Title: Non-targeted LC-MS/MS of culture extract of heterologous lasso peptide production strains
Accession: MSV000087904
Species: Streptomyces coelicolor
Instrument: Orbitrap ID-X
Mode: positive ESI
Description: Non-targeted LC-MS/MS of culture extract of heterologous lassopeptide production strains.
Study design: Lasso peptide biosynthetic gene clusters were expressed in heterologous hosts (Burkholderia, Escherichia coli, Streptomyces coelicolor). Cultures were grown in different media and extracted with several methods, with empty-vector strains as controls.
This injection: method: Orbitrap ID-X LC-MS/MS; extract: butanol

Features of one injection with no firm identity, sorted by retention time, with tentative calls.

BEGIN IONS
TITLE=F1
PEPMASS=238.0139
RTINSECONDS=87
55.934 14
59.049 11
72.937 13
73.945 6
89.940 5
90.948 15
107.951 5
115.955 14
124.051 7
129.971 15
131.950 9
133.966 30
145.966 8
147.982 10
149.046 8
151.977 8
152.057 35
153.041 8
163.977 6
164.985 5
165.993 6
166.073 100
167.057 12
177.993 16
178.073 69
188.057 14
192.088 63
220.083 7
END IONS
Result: Likely inorganic or metal-containing ion. A better scan would help confirm this. Confidence 0.78.

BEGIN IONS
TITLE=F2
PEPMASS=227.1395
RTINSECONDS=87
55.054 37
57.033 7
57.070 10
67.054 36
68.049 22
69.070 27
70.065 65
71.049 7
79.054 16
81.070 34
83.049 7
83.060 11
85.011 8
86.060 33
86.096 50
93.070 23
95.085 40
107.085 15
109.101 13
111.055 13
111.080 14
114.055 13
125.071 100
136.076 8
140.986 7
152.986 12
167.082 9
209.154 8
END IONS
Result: Best ion formula, uncertain: C11H19N2O3+. Confidence 0.78.
Possible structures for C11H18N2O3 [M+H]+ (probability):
- Amobarbital, CCC1(CCC(C)C)C(=O)N=C(O)NC1=O, p=0.32
- pentobarbital, CCCC(C)C1(CC)C(=O)NC(=O)NC1=O, p=0.13
- not listed, p=0.55
Fragment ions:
- m/z 55.054 C4H7+ (C7H12N2O3 lost)
- m/z 57.033 C3H5O+ (C8H14N2O2 lost)
- m/z 57.070 C4H9+ (C7H10N2O3 lost)
- m/z 67.054 C5H7+ (C6H12N2O3 lost)
- m/z 68.049 C4H6N+ (C7H13NO3 lost)
- m/z 69.070 C5H9+ (C6H10N2O3 lost)
- m/z 70.065 C4H8N+ (C7H11NO3 lost)
- m/z 71.049 C4H7O+ (C7H12N2O2 lost)
- m/z 79.054 C6H7+ (C5H12N2O3 lost)
- m/z 81.070 C6H9+ (C5H10N2O3 lost)
- m/z 83.049 C5H7O+ (C6H12N2O2 lost)
- m/z 83.060 C4H7N2+ (C7H12O3 lost)
- m/z 86.060 C4H8NO+ (C7H11NO2 lost)
- m/z 86.096 C5H12N+ (C6H7NO3 lost)
- m/z 93.070 C7H9+ (C4H10N2O3 lost)
- m/z 95.085 C7H11+ (C4H8N2O3 lost)
- m/z 107.085 C8H11+ (C3H8N2O3 lost)
- m/z 109.101 C8H13+ (C3H6N2O3 lost)
- m/z 111.055 C5H7N2O+ (C6H12O2 lost)
- m/z 111.080 C7H11O+ (C4H8N2O2 lost)
- m/z 114.055 C5H8NO2+ (C6H11NO lost)
- m/z 125.071 C6H9N2O+ (C5H10O2 lost)
- m/z 136.076 C8H10NO+ (C3H9NO2 lost)
- m/z 167.082 C8H11N2O2+ (C3H8O lost)

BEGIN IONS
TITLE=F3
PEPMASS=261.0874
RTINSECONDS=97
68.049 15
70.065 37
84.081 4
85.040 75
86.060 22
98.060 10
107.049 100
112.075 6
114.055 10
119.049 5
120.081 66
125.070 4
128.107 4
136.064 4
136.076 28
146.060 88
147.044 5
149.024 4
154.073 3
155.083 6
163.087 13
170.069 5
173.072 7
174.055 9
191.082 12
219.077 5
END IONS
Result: Best ion formula, uncertain: C13H13N2O4+. Confidence 0.78.
Fragment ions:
- m/z 68.049 C4H6N+ (C9H7NO4 lost)
- m/z 70.065 C4H8N+ (C9H5NO4 lost)
- m/z 85.040 C3H5N2O+ (C10H8O3 lost)
- m/z 86.060 C4H8NO+ (C9H5NO3 lost)
- m/z 98.060 C5H8NO+ (C8H5NO3 lost)
- m/z 107.049 C7H7O+ (C6H6N2O3 lost)
- m/z 114.055 C5H8NO2+ (C8H5NO2 lost)
- m/z 119.049 C8H7O+ (C5H6N2O3 lost)
- m/z 120.081 C8H10N+ (C5H3NO4 lost)
- m/z 136.076 C8H10NO+ (C5H3NO3 lost)
- m/z 146.060 C9H8NO+ (C4H5NO3 lost)
- m/z 147.044 C9H7O2+ (C4H6N2O2 lost)
- m/z 163.087 C9H11N2O+ (C4H2O3 lost)
- m/z 173.072 C10H9N2O+ (C3H4O3 lost)
- m/z 174.055 C10H8NO2+ (C3H5NO2 lost)
- m/z 191.082 C10H11N2O2+ (C3H2O2 lost)
- m/z 219.077 C11H11N2O3+ (C2H2O lost)

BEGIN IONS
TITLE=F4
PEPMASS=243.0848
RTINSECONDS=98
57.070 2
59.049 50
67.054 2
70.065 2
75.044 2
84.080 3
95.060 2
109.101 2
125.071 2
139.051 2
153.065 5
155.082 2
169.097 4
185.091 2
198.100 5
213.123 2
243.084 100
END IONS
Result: Candidate ion formulas, none certain: C15H15OS+, score 0.08. By mass alone: 84.080 C5H10N+, 59.049 C3H7O+.

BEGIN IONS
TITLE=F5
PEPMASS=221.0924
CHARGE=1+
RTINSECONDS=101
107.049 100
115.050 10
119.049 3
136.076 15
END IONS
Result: Likely O=C1CNC(=O)C(Cc2ccc(O)cc2)N1 or a close isomer (C11H12N2O3, [M+H]+). Confidence 0.72.
Possible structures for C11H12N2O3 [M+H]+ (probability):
- O=C1CNC(=O)C(Cc2ccc(O)cc2)N1, p=0.72
- 5-[(4-hydroxyphenyl)methyl]-1,3-diazinane-2,4-dione, O=C1NCC(Cc2ccc(O)cc2)C(=O)N1, p=0.03
- not listed, p=0.25
Fragment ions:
- m/z 107.049 C7H7O+ (C4H6N2O2 lost)
- m/z 115.050 C4H7N2O2+ (C7H6O lost)
- m/z 136.076 C8H10NO+ (C3H3NO2 lost)

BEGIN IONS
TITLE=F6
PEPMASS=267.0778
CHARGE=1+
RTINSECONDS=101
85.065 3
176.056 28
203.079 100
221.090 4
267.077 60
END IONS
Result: Tentatively Cyclo(L-Pro-OMet), C[S+]([O-])CCC1NC(=O)C2CCCN2C1=O or a related isomer (C10H16N2O3S, [M+Na]+). Class: Carboxylic acids and derivatives. Another ion of the same compound would help confirm this. Confidence 0.51.
Fragment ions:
- m/z 176.056 C7H9N2NaO2+•
- m/z 203.079 C9H12N2NaO2+ (CH4OS lost)
- m/z 267.077 C10H16N2NaO3S+ precursor

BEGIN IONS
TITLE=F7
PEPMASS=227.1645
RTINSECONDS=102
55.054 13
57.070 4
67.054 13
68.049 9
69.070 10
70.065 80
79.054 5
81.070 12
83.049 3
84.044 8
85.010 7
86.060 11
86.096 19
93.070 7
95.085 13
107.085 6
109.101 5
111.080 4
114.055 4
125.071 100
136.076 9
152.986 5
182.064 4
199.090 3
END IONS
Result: By mass alone: 107.085 C8H11+, 95.085 C7H11+, 93.070 C7H9+, 81.070 C6H9+, 79.054 C6H7+, 69.070 C5H9+, 67.054 C5H7+, 55.054 C4H7+.

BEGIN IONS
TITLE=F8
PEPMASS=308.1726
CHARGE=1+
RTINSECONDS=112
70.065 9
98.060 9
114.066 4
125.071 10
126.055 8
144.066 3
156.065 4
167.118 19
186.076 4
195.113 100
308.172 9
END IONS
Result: C14H22N5O3+; most likely C14H21N5O3 as [M+H]+. No structure assigned. A better scan would help confirm this. Confidence 0.72.
Fragment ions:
- m/z 70.065 C4H8N+
- m/z 98.060 C5H8NO+
- m/z 114.066 C4H8N3O+ (C10H14N2O2 lost)
- m/z 125.071 C6H9N2O+ (C8H13N3O2 lost)
- m/z 126.055 C6H8NO2+ (C8H14N4O lost)
- m/z 167.118 C9H15N2O+ (C5H7N3O2 lost)
- m/z 195.113 C10H15N2O2+ (C4H7N3O lost)
- m/z 308.172 C14H22N5O3+ precursor

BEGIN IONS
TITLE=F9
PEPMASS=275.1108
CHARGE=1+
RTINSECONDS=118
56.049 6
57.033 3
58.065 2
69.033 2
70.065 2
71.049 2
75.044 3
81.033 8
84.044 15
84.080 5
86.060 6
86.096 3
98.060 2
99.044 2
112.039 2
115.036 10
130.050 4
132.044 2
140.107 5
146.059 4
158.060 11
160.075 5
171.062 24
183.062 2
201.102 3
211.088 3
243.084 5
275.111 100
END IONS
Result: Mass differences fit CH4O to 243.084. By mass alone: 130.050 C5H8NO3+, 112.039 C5H6NO2+, 99.044 C5H7O2+, 98.060 C5H8NO+, 86.096 C5H12N+, 86.060 C4H8NO+, 84.080 C5H10N+, 84.044 C4H6NO+, 75.044 C3H7O2+, 71.049 C4H7O+, 70.065 C4H8N+, 69.033 C4H5O+, 58.065 C3H8N+, 57.033 C3H5O+, 56.049 C3H6N+.

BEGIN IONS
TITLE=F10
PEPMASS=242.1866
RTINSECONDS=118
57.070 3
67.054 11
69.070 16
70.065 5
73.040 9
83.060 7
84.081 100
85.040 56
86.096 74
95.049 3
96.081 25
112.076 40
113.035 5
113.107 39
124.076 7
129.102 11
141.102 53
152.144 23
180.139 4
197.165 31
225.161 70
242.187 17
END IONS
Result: C12H24N3O2+; most likely C12H23N3O2 as [M+H]+. No structure assigned. Confidence 0.73.
Possible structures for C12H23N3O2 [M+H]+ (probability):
- 3-(4-aminobutyl)-6-(2-methylpropyl)piperazine-2,5-dione, CC(C)CC1NC(=O)C(CCCCN)NC1=O, p=0.34
- 3-(4-aminobutyl)-6-[(2S)-butan-2-yl]piperazine-2,5-dione, CCC(C)C1NC(=O)C(CCCCN)NC1=O (in silico), p=0.12
- not listed, p=0.54
Fragment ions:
- m/z 67.054 C5H7+ (C7H17N3O2 lost)
- m/z 69.070 C5H9+ (C7H15N3O2 lost)
- m/z 70.065 C4H8N+ (C8H16N2O2 lost)
- m/z 73.040 C2H5N2O+ (C10H19NO lost)
- m/z 83.060 C4H7N2+ (C8H17NO2 lost)
- m/z 84.081 C5H10N+ (C7H14N2O2 lost)
- m/z 85.040 C3H5N2O+ (C9H19NO lost)
- m/z 86.096 C5H12N+ (C7H12N2O2 lost)
- m/z 96.081 C6H10N+ (C6H14N2O2 lost)
- m/z 112.076 C6H10NO+ (C6H14N2O lost)
- m/z 113.035 C4H5N2O2+ (C8H19N lost)
- m/z 113.107 C6H13N2+ (C6H11NO2 lost)
- m/z 124.076 C7H10NO+ (C5H14N2O lost)
- m/z 129.102 C6H13N2O+ (C6H11NO lost)
- m/z 141.102 C7H13N2O+ (C5H11NO lost)
- m/z 152.144 C10H18N+ (C2H6N2O2 lost)
- m/z 180.139 C11H18NO+ (CH6N2O lost)
- m/z 197.165 C11H21N2O+ (CH3NO lost)
- m/z 242.187 C12H24N3O2+ precursor

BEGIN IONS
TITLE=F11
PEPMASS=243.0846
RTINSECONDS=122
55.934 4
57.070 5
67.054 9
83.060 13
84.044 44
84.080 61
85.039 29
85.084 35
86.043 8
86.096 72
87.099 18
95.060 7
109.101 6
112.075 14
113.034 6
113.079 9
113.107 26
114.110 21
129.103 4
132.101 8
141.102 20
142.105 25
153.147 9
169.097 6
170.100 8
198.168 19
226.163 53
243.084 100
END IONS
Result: By mass alone: 169.097 C8H13N2O2+, 113.034 C4H5N2O2+, 109.101 C8H13+, 95.060 C5H7N2+, 85.039 C3H5N2O+, 84.080 C5H10N+, 84.044 C4H6NO+, 83.060 C4H7N2+, 67.054 C5H7+, 57.070 C4H9+.

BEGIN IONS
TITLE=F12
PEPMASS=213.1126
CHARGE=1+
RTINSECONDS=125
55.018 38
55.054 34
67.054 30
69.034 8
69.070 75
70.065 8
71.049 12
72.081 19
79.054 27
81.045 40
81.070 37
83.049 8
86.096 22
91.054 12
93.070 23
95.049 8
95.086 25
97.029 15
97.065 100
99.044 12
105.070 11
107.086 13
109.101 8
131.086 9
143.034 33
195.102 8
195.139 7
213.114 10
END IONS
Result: Mass differences fit C5H8O4 to 81.070, C6H10O4 to 67.054. By mass alone: 109.101 C8H13+, 107.086 C8H11+, 105.070 C8H9+, 99.044 C5H7O2+, 97.065 C6H9O+, 97.029 C5H5O2+, 95.086 C7H11+, 95.049 C6H7O+, 93.070 C7H9+, 91.054 C7H7+, 83.049 C5H7O+, 81.070 C6H9+, 81.045 C4H5N2+, 79.054 C6H7+, 72.081 C4H10N+, 71.049 C4H7O+, 70.065 C4H8N+, 69.070 C5H9+, 69.034 C4H5O+, 67.054 C5H7+, 55.054 C4H7+, 55.018 C3H3O+.

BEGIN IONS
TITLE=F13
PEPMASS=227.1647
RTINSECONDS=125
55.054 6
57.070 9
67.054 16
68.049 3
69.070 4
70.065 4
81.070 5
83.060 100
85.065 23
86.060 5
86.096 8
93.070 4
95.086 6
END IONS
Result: Best ion formula, uncertain: C13H23O3+. Some main peaks are unassigned, so the spectrum may be mixed.

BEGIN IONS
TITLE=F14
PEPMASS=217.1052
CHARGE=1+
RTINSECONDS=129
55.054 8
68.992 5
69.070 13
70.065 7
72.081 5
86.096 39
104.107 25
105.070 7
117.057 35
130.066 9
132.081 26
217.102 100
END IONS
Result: By mass alone: 105.070 C8H9+, 86.096 C5H12N+, 72.081 C4H10N+, 70.065 C4H8N+, 69.070 C5H9+, 55.054 C4H7+.

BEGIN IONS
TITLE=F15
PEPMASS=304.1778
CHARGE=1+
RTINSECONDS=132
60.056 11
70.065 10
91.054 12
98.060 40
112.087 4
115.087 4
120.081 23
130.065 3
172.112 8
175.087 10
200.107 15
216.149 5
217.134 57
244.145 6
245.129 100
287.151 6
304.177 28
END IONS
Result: Likely N=C(N)NCCCC1NC(=O)C(Cc2ccccc2)NC1=O or a close isomer (C15H21N5O2, [M+H]+). Confidence 0.74.
Possible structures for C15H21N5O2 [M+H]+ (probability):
- N=C(N)NCCCC1NC(=O)C(Cc2ccccc2)NC1=O, p=0.74
- not listed, p=0.26
Fragment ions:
- m/z 70.065 C4H8N+
- m/z 91.054 C7H7+
- m/z 98.060 C5H8NO+
- m/z 112.087 C5H10N3+ (C10H12N2O2 lost)
- m/z 115.087 C5H11N2O+ (C10H11N3O lost)
- m/z 120.081 C8H10N+ (C7H12N4O2 lost)
- m/z 172.112 C12H14N+ (C3H8N4O2 lost)
- m/z 175.087 C10H11N2O+ (C5H11N3O lost)
- m/z 200.107 C13H14NO+ (C2H8N4O lost)
- m/z 216.149 C13H18N3+ (C2H4N2O2 lost)
- m/z 217.134 C13H17N2O+ (C2H5N3O lost)
- m/z 244.145 C14H18N3O+ (CH4N2O lost)
- m/z 245.129 C14H17N2O2+ (CH5N3 lost)
- m/z 287.151 C15H19N4O2+ (NH3 lost)
- m/z 304.177 C15H22N5O2+ precursor

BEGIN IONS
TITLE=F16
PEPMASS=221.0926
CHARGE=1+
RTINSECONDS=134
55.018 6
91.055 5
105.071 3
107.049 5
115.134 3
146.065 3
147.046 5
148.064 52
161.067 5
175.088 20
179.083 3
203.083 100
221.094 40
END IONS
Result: C11H13N2O3+; most likely C11H12N2O3 as [M+H]+. No structure assigned.

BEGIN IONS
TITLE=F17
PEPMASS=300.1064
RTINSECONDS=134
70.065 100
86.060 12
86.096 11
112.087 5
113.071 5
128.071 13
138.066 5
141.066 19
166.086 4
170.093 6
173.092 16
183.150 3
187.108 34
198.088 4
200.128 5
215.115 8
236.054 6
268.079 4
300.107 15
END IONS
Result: By mass alone: 170.093 C7H12N3O2+, 141.066 C6H9N2O2+, 128.071 C6H10NO2+, 113.071 C5H9N2O+, 86.096 C5H12N+, 86.060 C4H8NO+, 70.065 C4H8N+.

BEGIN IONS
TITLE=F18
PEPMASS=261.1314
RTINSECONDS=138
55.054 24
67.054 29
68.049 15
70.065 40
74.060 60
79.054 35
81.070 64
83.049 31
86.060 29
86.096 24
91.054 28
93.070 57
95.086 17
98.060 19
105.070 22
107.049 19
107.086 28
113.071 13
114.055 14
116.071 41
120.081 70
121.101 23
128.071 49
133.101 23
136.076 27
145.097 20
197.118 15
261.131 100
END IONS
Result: By mass alone: 145.097 C6H13N2O2+, 136.076 C8H10NO+, 133.101 C10H13+, 128.071 C6H10NO2+, 121.101 C9H13+, 120.081 C8H10N+, 116.071 C5H10NO2+, 114.055 C5H8NO2+, 113.071 C5H9N2O+, 107.086 C8H11+, 107.049 C7H7O+, 105.070 C8H9+, 98.060 C5H8NO+, 95.086 C7H11+, 93.070 C7H9+, 91.054 C7H7+, 86.096 C5H12N+, 86.060 C4H8NO+, 83.049 C5H7O+, 81.070 C6H9+, 79.054 C6H7+, 74.060 C3H8NO+, 70.065 C4H8N+, 68.049 C4H6N+, 67.054 C5H7+, 55.054 C4H7+.

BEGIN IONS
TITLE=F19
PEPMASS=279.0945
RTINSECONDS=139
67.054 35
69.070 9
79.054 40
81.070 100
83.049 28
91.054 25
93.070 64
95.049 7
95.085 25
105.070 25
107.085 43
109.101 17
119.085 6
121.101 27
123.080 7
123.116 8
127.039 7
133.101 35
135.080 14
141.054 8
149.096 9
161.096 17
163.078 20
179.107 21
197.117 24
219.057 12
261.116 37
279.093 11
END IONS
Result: Best ion formula, uncertain: C18H16OP+. A better scan would help confirm this.
